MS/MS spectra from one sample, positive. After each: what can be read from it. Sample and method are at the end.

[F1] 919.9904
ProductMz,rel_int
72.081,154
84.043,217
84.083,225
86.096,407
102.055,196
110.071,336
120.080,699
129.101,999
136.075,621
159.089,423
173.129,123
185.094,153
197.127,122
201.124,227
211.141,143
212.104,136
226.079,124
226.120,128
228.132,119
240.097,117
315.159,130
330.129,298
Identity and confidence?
Fragments with one fitting formula: 110.071 C5H8N3+, 102.055 C4H8NO2+, 86.096 C5H12N+, 72.081 C4H10N+. Possible markers: 110.071 (histidine immonium), 86.096 (leucine or isoleucine immonium). Eluted at 5.1 min.

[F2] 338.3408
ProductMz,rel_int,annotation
69.070,342,C5H9+
83.085,602,C6H11+
93.070,316,C7H9+
95.085,629,C7H11+
97.064,366,C6H9O+
97.101,695,C7H13+
100.076,507,C5H10NO+
107.085,396,C8H11+
109.100,320,C8H13+
111.080,533,C7H11O+
111.116,368,C8H15+
114.090,582,C6H12NO+
121.101,591,C9H13+
128.106,474,C7H14NO+
135.115,878,C10H15+
139.112,315,C9H15O+ (loss of C13H29N)
142.122,330,C8H16NO+ (loss of C14H28)
149.132,508,C11H17+ (loss of C11H27NO)
163.147,321,C12H19+ (loss of C10H25NO)
303.303,320,C22H39+ (loss of H2O + NH3)
321.315,375,C22H41O+ (loss of NH3)
338.341,999,precursor
Which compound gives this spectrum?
Likely formula C22H43NO ([M+H]+, ion C22H44NO+). Class: Fatty Acyls. Estimated probability 0.96. Eluted at 8.4 min.

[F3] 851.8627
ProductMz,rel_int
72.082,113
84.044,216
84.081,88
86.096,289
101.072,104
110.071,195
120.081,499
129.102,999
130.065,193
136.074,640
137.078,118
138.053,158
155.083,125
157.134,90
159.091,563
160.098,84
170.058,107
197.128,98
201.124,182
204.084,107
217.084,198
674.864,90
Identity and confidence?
Fragments with one fitting formula: 159.091 C10H11N2+, 130.065 C9H8N+, 110.071 C5H8N3+, 86.096 C5H12N+, 84.081 C5H10N+, 84.044 C4H6NO+. Possible markers: 159.091 (tryptophan immonium), 130.065 (indole methylene), 110.071 (histidine immonium). Eluted at 5.4 min.

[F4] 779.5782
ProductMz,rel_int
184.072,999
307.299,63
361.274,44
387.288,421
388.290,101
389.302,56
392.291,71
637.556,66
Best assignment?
Ion formula probably C45H81NO7P+. Eluted at 9.6 min.

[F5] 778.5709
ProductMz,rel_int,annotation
119.086,55,
146.981,83,
164.009,78,
184.072,999,C5H15NO4P+
307.303,53,
359.258,261,C23H35O3+
360.263,61,
361.271,183,C23H37O3+
385.271,96,
387.289,414,C25H39O3+
388.289,123,
392.291,100,C20H43NO4P+
420.326,64,C29H42NO+
597.479,51,
637.561,131,
639.566,170,C43H75O3+ (loss of C2H6NO4P)
640.575,58,
721.472,66,
732.497,52,
733.510,85,
734.518,68,
776.545,89,
Which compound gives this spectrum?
Ion formula probably C45H81NO7P+. Estimated probability 0.89. Eluted at 9.8 min.

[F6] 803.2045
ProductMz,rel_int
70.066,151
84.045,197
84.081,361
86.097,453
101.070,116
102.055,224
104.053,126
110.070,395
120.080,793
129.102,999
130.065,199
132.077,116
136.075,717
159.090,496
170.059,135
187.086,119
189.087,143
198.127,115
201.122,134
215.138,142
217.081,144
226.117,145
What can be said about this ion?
Fragments with one fitting formula: 130.065 C9H8N+, 102.055 C4H8NO2+, 101.070 C4H9N2O+, 86.097 C5H12N+, 84.081 C5H10N+. Possible markers: 130.065 (indole methylene), 86.097 (leucine or isoleucine immonium), 84.081 (lysine or pipecolate immonium). Eluted at 5.4 min.

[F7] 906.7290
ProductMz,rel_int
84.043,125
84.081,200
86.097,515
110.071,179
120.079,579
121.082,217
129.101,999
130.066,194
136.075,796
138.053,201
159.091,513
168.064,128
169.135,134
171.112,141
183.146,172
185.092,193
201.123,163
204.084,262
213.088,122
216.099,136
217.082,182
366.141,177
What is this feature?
Fragments with one fitting formula: 159.091 C10H11N2+, 86.097 C5H12N+, 84.081 C5H10N+, 84.043 C4H6NO+. Possible markers: 159.091 (tryptophan immonium), 86.097 (leucine or isoleucine immonium), 84.081 (lysine or pipecolate immonium). Eluted at 5.4 min.

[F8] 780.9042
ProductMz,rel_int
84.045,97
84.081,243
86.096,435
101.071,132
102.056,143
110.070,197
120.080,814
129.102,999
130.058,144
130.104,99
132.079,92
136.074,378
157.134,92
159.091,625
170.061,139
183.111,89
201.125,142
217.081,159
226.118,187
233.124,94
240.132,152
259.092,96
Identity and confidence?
Fragments with one fitting formula: 159.091 C10H11N2+, 101.071 C4H9N2O+, 86.096 C5H12N+, 84.081 C5H10N+, 84.045 C4H6NO+. Possible markers: 159.091 (tryptophan immonium), 86.096 (leucine or isoleucine immonium), 84.081 (lysine or pipecolate immonium). Eluted at 5.4 min.

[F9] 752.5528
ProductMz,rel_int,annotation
97.066,102,
120.965,366,
145.998,158,C2H6NNaO3P+
146.981,144,C2H5NaO4P+
164.008,854,C2H8NNaO4P+
184.072,204,C9H12O4+•
216.925,111,
307.299,366,C21H39O+
337.272,267,
361.276,119,C26H35N+•
363.289,164,C23H39O3+
365.307,90,
441.235,133,C21H39NaO6P+
445.265,119,C21H43NaO6P+
589.554,316,
611.542,96,
697.481,94,
709.512,999,C39H75NaO7P+ (loss of C2H5N)
710.515,521,
711.514,140,
750.537,110,
752.552,979,precursor
What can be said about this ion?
Ion formula probably C41H80NNaO7P+. Estimated probability 0.69. Eluted at 12.1 min.

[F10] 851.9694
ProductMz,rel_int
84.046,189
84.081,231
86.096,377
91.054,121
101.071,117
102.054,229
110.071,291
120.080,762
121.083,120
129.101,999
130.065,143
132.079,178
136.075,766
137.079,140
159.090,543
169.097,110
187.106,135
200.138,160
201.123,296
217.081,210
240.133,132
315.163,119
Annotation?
Fragments with one fitting formula: 136.075 C8H10NO+, 130.065 C9H8N+, 110.071 C5H8N3+, 102.054 C4H8NO2+, 101.071 C4H9N2O+, 91.054 C7H7+, 86.096 C5H12N+, 84.081 C5H10N+. Possible markers: 136.075 (tyrosine immonium), 110.071 (histidine immonium), 86.096 (leucine or isoleucine immonium). Eluted at 5.4 min.

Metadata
Source: Homo sapiens
MS platform: impact
Clinical group: inflammatory bowel disease
Material: intestinal biopsy
